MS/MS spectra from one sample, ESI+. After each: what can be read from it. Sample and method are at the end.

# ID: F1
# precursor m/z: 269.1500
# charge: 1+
mz = 55.055 intensity = 6 label = C4H7+,
mz = 70.066 intensity = 9 label = C4H8N+ loss of C9H13NO4,
mz = 99.019 intensity = 5 label = C3H3N2O2+ loss of C10H18O2,
mz = 110.072 intensity = 7,
mz = 126.055 intensity = 5 label = C6H8NO2+ loss of C7H13NO2,
mz = 151.087 intensity = 28 label = C8H11N2O+ loss of C5H10O3,
mz = 152.072 intensity = 6,
mz = 156.109 intensity = 5,
mz = 199.918 intensity = 5,
mz = 241.086 intensity = 7,
mz = 251.140 intensity = 23 label = C13H19N2O3+ loss of H2O,
mz = 269.150 intensity = 100 label = precursor
$$$$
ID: Best ion formula, uncertain: C13H21N2O4+. Eluted at 0.7 min.

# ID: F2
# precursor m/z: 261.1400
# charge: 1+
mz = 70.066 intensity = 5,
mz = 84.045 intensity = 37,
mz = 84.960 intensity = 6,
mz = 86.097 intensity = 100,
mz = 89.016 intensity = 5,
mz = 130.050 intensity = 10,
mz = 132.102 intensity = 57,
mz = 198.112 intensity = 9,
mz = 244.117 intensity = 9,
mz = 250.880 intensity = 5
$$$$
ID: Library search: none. No confident formula. Low-mass fragments fit 86.097 C5H12N+, 84.045 C4H6NO+, 70.066 C4H8N+. Often a marker: 86.097 (leucine or isoleucine immonium), 84.045 (glutamate or glutamine fragment); isomers are possible. Eluted at 1.0 min.

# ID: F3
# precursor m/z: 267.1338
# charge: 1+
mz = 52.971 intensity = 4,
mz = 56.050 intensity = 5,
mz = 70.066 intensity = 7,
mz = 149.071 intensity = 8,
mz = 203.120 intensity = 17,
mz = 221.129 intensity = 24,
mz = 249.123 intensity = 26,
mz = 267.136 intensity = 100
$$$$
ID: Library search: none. No confident formula. Neutral losses: H2O to 249.123, CH2O2 to 221.129. Low-mass fragments fit 70.066 C4H8N+. Often a marker: 70.066 (proline immonium); isomers are possible. Eluted at 2.3 min.

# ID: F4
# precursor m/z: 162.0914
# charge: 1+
mz = 84.960 intensity = 22,
mz = 102.970 intensity = 4,
mz = 105.070 intensity = 4 label = C8H9+ loss of C2H3NO,
mz = 116.966 intensity = 13,
mz = 120.081 intensity = 100 label = C8H10N+ loss of C2H2O,
mz = 139.982 intensity = 30
$$$$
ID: Best ion formula, uncertain: C10H12NO+. Eluted at 1.7 min.

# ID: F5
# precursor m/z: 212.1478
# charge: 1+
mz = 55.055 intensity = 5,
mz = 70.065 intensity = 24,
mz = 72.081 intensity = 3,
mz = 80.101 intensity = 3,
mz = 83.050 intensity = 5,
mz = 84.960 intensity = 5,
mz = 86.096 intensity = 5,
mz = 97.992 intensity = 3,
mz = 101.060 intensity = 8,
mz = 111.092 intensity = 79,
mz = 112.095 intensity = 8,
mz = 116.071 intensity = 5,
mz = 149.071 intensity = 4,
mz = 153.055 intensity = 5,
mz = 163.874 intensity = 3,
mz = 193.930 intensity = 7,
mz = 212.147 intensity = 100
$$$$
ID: Best ion formula, uncertain: C11H19N2O2+. The selected precursor is its M+1 isotope peak. Eluted at 1.0 min.

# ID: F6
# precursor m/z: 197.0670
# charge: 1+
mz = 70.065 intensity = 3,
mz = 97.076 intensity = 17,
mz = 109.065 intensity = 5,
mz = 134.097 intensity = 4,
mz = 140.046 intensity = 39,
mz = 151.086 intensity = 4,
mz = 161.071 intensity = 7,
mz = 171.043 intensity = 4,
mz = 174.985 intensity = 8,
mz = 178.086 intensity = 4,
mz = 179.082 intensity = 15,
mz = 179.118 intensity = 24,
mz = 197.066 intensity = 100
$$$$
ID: C7H9N4O3+; most likely C7H8N4O3 as [M+H]+. No structure assigned. Eluted at 0.8 min.

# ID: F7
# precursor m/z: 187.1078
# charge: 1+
mz = 58.066 intensity = 5 label = C3H8N+ loss of C5H7NO3,
mz = 70.066 intensity = 25 label = C4H8N+ loss of C4H7NO3,
mz = 72.056 intensity = 5,
mz = 72.081 intensity = 47 label = C4H10N+ loss of C4H5NO3,
mz = 76.039 intensity = 5 label = C2H6NO2+ loss of C6H9NO,
mz = 84.045 intensity = 24 label = C4H6NO+ loss of C4H9NO2,
mz = 84.081 intensity = 16 label = C5H10N+ loss of C3H5NO3,
mz = 88.022 intensity = 8,
mz = 88.076 intensity = 34 label = C4H10NO+ loss of C4H5NO2,
mz = 95.061 intensity = 10 label = C5H7N2+ loss of C3H8O3,
mz = 99.092 intensity = 10 label = C5H11N2+ loss of C3H4O3,
mz = 100.076 intensity = 21 label = C5H10NO+ loss of C3H5NO2,
mz = 101.060 intensity = 5 label = C5H9O2+ loss of C3H6N2O,
mz = 109.076 intensity = 20 label = C6H9N2+ loss of C2H6O3,
mz = 114.078 intensity = 48,
mz = 114.090 intensity = 7,
mz = 116.070 intensity = 5 label = C5H10NO2+ loss of C3H5NO,
mz = 123.092 intensity = 7 label = C7H11N2+ loss of CH2O2 + H2O,
mz = 125.072 intensity = 7 label = C6H9N2O+ loss of C2H6O2,
mz = 126.078 intensity = 39,
mz = 126.091 intensity = 9 label = C7H12NO+ loss of CH3NO2,
mz = 127.080 intensity = 4,
mz = 127.123 intensity = 8,
mz = 128.071 intensity = 6 label = C6H10NO2+ loss of C2H5NO,
mz = 129.102 intensity = 5 label = C6H13N2O+ loss of C2H2O2,
mz = 130.087 intensity = 7 label = C6H12NO2+ loss of C2H3NO,
mz = 139.087 intensity = 9 label = C7H11N2O+ loss of CH4O2,
mz = 142.086 intensity = 9 label = C7H12NO2+ loss of CH3NO,
mz = 151.087 intensity = 22 label = C8H11N2O+ loss of 2 H2O,
mz = 152.107 intensity = 5,
mz = 168.102 intensity = 9,
mz = 169.097 intensity = 33 label = C8H13N2O2+ loss of H2O,
mz = 170.118 intensity = 20,
mz = 171.149 intensity = 13,
mz = 172.953 intensity = 8,
mz = 187.107 intensity = 100 label = precursor
$$$$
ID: C8H15N2O3+; most likely C8H14N2O3 as [M+H]+. No structure assigned. Eluted at 0.3 min.

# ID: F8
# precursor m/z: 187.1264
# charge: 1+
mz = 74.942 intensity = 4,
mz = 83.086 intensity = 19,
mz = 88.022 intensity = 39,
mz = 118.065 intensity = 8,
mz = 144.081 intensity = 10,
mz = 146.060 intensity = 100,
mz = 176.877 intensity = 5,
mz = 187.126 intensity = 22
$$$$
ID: Best ion formula, uncertain: C9H19N2S+. This spectrum alone may not be enough to confirm it. Much of the strong signal is not assigned to this ion. Eluted at 1.1 min.

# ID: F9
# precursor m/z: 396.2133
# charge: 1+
mz = 70.065 intensity = 34 label = C4H8N+,
mz = 72.081 intensity = 14 label = C4H10N+,
mz = 74.060 intensity = 25 label = C3H8NO+,
mz = 86.097 intensity = 100 label = C5H12N+,
mz = 125.108 intensity = 5 label = C7H13N2+,
mz = 136.076 intensity = 20 label = C8H10NO+,
mz = 142.123 intensity = 36 label = C8H16NO+,
mz = 152.107 intensity = 17 label = C9H14NO+,
mz = 165.055 intensity = 12 label = C9H9O3+,
mz = 169.135 intensity = 9 label = C9H17N2O+,
mz = 182.081 intensity = 33 label = C9H12NO3+,
mz = 187.144 intensity = 70 label = C9H19N2O2+,
mz = 215.139 intensity = 45 label = C10H19N2O3+ loss of C9H11NO3,
mz = 283.129 intensity = 26 label = C13H19N2O5+ loss of C6H11NO
$$$$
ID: C19H30N3O6+; most likely C19H29N3O6 as [M+H]+. No structure assigned. Likely class: Polypeptides. Eluted at 2.3 min.
Candidates for C19H29N3O6 [M+H]+, with the chance of each: Thr-Leu-Tyr, CC(C)CC(NC(=O)C(N)C(C)O)C(=O)NC(Cc1ccc(O)cc1)C(=O)O 27%; Thr-Ile-Tyr, CCC(C)C(NC(=O)C(N)C(C)O)C(=O)NC(Cc1ccc(O)cc1)C(=O)O 11%; none of these 62%

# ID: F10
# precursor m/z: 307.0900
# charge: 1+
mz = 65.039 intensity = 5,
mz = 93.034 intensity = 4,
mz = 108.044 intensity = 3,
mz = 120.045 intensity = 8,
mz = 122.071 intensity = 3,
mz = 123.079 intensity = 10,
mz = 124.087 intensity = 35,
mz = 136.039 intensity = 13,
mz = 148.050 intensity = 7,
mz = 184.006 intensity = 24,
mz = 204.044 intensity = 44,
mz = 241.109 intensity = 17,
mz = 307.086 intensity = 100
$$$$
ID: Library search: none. No confident formula. Low-mass fragments fit 148.050 C7H6N3O+, 124.087 C6H10N3+, 122.071 C6H8N3+, 108.044 C6H6NO+, 93.034 C6H5O+, 65.039 C5H5+. Eluted at 2.4 min.

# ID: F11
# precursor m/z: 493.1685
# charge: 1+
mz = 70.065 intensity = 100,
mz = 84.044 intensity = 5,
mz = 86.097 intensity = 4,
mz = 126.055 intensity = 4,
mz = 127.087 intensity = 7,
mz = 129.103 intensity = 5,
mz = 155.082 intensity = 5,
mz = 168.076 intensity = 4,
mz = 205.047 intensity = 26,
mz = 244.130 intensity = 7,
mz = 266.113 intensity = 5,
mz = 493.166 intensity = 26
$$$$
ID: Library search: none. No confident formula. Low-mass fragments fit 127.087 C6H11N2O+, 70.065 C4H8N+. Often a marker: 70.065 (proline immonium); isomers are possible. Eluted at 2.1 min.

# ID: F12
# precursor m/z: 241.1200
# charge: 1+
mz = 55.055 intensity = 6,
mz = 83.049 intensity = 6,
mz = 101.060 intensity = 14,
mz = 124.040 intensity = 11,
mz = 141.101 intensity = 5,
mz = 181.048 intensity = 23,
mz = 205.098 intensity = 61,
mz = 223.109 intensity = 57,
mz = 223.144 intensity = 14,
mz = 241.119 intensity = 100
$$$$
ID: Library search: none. No confident formula. Neutral losses: H2O to 223.109. Low-mass fragments fit 124.040 C6H6NO2+, 101.060 C5H9O2+, 83.049 C5H7O+, 55.055 C4H7+. Eluted at 0.7 min.

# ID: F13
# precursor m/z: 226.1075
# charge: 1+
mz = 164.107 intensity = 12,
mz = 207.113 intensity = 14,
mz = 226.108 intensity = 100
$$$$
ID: Composition C11H16NO4+; not identified further. This scan alone may not settle the call. Eluted at 1.2 min.

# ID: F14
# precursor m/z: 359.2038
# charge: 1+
mz = 60.056 intensity = 12,
mz = 70.066 intensity = 76 label = C4H8N+,
mz = 72.081 intensity = 8 label = C4H10N+,
mz = 84.044 intensity = 14 label = C4H6NO+,
mz = 84.081 intensity = 14 label = C5H10N+,
mz = 86.097 intensity = 3 label = C5H12N+,
mz = 110.071 intensity = 3 label = C5H8N3+,
mz = 112.087 intensity = 19 label = C5H10N3+,
mz = 116.071 intensity = 31 label = C5H10NO2+,
mz = 127.086 intensity = 7 label = C6H11N2O+,
mz = 129.102 intensity = 12 label = C6H13N2O+,
mz = 140.082 intensity = 10 label = C6H10N3O+,
mz = 155.082 intensity = 7 label = C7H11N2O2+,
mz = 157.097 intensity = 12 label = C7H13N2O2+,
mz = 157.109 intensity = 18 label = C6H13N4O+,
mz = 158.093 intensity = 4 label = C6H12N3O2+,
mz = 175.121 intensity = 9,
mz = 181.061 intensity = 4 label = C8H9N2O3+ loss of C6H18N4O2,
mz = 185.093 intensity = 11 label = C8H13N2O3+ loss of C6H14N4O2,
mz = 199.120 intensity = 36 label = C8H15N4O2+ loss of C6H12N2O3,
mz = 203.104 intensity = 11 label = C8H15N2O4+ loss of C6H12N4O,
mz = 216.147 intensity = 3,
mz = 227.115 intensity = 9 label = C9H15N4O3+ loss of C5H12N2O2,
mz = 244.142 intensity = 8 label = C9H18N5O3+ loss of C5H9NO2,
mz = 262.153 intensity = 14,
mz = 279.957 intensity = 7,
mz = 341.137 intensity = 4,
mz = 341.196 intensity = 10,
mz = 359.206 intensity = 100 label = precursor
$$$$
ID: [M+H]+ of C14H26N6O5; a weak lead is Arg-Ser-Pro, NC(N)=NCCCC(N)C(=O)NC(CO)C(=O)N1CCCC1C(=O)O or something close to it. Likely class: Polypeptides. Eluted at 0.3 min.
Candidates for C14H26N6O5 [M+H]+, with the chance of each: Arg-Ser-Pro, NC(N)=NCCCC(N)C(=O)NC(CO)C(=O)N1CCCC1C(=O)O 60%; none of these 40%

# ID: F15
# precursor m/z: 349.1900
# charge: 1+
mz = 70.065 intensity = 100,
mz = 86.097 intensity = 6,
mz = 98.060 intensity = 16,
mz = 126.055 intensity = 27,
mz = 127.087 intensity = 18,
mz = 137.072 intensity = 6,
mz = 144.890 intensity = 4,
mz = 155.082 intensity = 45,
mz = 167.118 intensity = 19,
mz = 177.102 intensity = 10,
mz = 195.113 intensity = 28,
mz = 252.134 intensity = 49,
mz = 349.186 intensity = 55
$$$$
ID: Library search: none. No confident formula. Low-mass fragments fit 167.118 C9H15N2O+, 155.082 C7H11N2O2+, 137.072 C7H9N2O+, 127.087 C6H11N2O+, 126.055 C6H8NO2+, 98.060 C5H8NO+, 86.097 C5H12N+, 70.065 C4H8N+. Often a marker: 70.065 (proline immonium); isomers are possible. Eluted at 0.9 min.

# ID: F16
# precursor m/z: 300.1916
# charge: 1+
mz = 70.065 intensity = 4 label = C4H8N+,
mz = 72.081 intensity = 16 label = C4H10N+,
mz = 86.097 intensity = 100 label = C5H12N+,
mz = 159.113 intensity = 69 label = C7H15N2O2+ loss of C7H11NO2,
mz = 187.107 intensity = 35 label = C8H15N2O3+ loss of C6H11NO,
mz = 219.931 intensity = 5,
mz = 234.241 intensity = 4,
mz = 240.853 intensity = 4,
mz = 246.080 intensity = 4
$$$$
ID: Best ion formula, uncertain: C14H26N3O4+. Another ion of the same compound would help confirm this. Eluted at 1.0 min.

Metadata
Organism: Homo sapiens
MS platform: Q Exactive
Sample: time: waking; material: saliva; extract: 80% methanol
Title: SEED - Saliva Dataset
